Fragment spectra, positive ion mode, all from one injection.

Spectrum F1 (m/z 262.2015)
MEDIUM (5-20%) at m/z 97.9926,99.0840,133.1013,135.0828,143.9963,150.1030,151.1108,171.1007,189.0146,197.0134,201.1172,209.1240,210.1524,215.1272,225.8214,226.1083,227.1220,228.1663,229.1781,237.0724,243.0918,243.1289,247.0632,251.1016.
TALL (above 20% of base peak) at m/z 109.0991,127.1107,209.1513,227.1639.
Tentative composition C13H28NO4+. Some main peaks are unassigned, so the spectrum may be mixed. RT 3.0 min.

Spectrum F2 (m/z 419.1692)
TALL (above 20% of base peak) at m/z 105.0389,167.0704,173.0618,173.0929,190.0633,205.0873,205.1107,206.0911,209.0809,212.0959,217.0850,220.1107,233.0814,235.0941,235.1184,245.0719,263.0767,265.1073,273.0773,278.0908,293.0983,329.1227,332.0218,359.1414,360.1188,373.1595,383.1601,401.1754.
Tentatively syringaresinol, COc1cc(C2OCC3C(c4cc(OC)c(O)c(OC)c4)OCC23)cc(OC)c1O (C22H26O8, [M+H]+). Some main peaks are unassigned, so the spectrum may be mixed. RT 3.2 min.

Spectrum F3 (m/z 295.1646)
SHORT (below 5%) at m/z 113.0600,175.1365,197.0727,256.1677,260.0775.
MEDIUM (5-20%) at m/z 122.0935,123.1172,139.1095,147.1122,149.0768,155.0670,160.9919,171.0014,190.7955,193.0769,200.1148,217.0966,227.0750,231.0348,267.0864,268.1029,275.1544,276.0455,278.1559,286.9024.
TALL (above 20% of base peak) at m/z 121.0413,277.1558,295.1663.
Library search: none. No formula scored well. Low-mass fragments fit 147.1122 C6H15N2O2+, 123.1172 C9H15+. RT 3.2 min.

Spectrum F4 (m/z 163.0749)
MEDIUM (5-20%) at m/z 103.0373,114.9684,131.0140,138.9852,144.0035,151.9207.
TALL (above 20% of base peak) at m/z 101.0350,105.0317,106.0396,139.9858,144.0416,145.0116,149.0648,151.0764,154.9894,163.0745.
Tentative composition C10H11O2+. This scan alone may not settle the call. Some main peaks are unassigned, so the spectrum may be mixed. RT 3.3 min.

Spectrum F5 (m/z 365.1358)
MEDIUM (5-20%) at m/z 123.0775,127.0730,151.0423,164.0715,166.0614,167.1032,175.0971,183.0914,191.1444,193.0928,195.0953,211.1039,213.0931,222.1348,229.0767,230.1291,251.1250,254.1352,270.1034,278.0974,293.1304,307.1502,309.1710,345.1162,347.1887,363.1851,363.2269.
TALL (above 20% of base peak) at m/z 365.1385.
Composition C20H22NaO5+; not identified further. This ion alone may not settle the call. RT 3.5 min.

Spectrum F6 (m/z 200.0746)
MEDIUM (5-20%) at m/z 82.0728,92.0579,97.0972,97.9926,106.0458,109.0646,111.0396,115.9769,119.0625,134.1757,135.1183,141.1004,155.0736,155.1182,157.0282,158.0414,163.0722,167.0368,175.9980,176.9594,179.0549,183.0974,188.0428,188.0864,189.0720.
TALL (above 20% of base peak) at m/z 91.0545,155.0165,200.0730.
Composition C9H14NO2S+; not identified further. RT 3.9 min.

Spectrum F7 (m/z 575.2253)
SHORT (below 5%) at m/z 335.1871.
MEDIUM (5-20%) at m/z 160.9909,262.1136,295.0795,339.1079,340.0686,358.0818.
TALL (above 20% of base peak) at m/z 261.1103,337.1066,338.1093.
Tentative composition C31H36NaO9+. RT 4.1 min.
Fragment ions: 335.1871: C19H27O5+

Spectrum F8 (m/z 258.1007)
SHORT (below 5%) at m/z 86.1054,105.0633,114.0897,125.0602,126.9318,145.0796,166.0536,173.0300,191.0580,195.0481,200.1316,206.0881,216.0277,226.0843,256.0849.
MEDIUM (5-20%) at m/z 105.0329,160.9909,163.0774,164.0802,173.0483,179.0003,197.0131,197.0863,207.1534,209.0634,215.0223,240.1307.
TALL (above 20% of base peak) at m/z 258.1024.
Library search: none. No formula scored well. RT 4.2 min.

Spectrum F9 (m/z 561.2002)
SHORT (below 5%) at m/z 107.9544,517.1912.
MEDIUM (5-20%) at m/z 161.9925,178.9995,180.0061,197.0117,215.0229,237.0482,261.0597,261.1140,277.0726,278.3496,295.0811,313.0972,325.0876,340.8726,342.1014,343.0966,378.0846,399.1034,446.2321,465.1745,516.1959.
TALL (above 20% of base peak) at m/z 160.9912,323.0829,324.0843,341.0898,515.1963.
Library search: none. Ranked ion formulas (unconfirmed): C28H34ClN2O8+ 0.08. Losses from the precursor: CH2O2 to 515.1963. RT 4.2 min.

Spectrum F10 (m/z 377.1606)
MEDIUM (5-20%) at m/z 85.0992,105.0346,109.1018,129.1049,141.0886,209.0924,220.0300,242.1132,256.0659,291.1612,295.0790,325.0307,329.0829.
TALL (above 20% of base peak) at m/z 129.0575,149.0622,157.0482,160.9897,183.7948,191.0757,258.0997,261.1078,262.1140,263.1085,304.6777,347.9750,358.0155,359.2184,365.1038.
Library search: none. No formula scored well. Losses from the precursor: C3H2O3 to 291.1612. Low-mass fragments fit 109.1018 C8H13+. RT 4.3 min.

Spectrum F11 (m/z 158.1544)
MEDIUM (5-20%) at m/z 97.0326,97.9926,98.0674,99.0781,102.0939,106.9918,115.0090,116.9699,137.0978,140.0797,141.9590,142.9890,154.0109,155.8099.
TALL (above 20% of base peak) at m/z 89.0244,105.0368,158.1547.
Tentative composition C9H20NO+. This scan alone may not settle the call. Some main peaks are unassigned, so the spectrum may be mixed. RT 4.5 min.

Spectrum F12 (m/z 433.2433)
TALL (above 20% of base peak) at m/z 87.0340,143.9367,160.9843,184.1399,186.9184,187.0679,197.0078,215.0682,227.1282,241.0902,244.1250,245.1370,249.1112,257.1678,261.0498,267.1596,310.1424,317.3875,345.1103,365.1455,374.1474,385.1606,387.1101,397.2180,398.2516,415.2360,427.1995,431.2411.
Composition C21H37O9+; not identified further. This scan alone may not settle the call. Some main peaks are unassigned, so the spectrum may be mixed. RT 4.5 min.

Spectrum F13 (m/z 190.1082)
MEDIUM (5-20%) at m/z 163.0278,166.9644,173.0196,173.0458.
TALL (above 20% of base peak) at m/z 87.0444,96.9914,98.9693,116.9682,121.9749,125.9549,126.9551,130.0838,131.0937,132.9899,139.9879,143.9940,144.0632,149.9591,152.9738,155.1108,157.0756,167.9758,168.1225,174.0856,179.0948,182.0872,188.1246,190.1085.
Tentative composition C8H16NO4+. This scan alone may not settle the call. Some main peaks are unassigned, so the spectrum may be mixed. RT 4.6 min.

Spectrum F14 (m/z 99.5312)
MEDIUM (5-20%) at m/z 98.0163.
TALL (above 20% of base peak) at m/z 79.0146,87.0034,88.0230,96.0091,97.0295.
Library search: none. No formula scored well. RT 5.0 min.

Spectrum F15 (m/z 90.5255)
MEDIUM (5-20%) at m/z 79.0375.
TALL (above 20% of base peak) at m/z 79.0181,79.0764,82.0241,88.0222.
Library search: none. No formula scored well. RT 5.1 min.

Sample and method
Species: Homo sapiens
Acquired on: maXis (Bruker Daltonics maXis series)
Preparation in this study: Stool swab extraction in 96-well plates; C18 reversed-phase LC-MS/MS, positive mode, maXis QTOF.
Material: human stool
Study: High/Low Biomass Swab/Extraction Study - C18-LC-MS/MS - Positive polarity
Keywords: HighBiomass, LowBiomass
